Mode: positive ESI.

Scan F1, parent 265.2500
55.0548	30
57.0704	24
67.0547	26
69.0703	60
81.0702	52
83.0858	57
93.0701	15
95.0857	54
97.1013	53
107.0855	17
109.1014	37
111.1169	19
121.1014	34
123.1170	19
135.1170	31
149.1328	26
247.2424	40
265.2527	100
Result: Small ions: 57.0704 C4H9+, 55.0548 C4H7+. Tentative formulas, best first: C16H34NaO+, score 0.22. tR 408 s.

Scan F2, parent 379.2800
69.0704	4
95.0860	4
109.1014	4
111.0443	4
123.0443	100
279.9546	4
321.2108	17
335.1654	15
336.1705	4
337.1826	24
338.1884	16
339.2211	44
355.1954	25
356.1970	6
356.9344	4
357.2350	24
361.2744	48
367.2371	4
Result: Best ion formula, uncertain: C21H40NaO4+. This ion alone may not settle the call. Some main peaks are unassigned, so the spectrum may be mixed. tR 409 s.

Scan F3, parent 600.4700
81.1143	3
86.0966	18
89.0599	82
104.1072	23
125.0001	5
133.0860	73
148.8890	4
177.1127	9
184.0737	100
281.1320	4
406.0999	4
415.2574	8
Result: Small ions: 133.0860 C6H13O3+, 104.1072 C5H14NO+, 89.0599 C4H9O2+, 86.0966 C5H12N+. tR 411 s.

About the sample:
Sample origin: Mus musculus
Mass spectrometer: Q Exactive
Method: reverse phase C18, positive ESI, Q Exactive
Extract: methanol-water (1:1)
Dataset: ABX 3D Mouse Plates 1-16
Tags: 3DMouse
Repository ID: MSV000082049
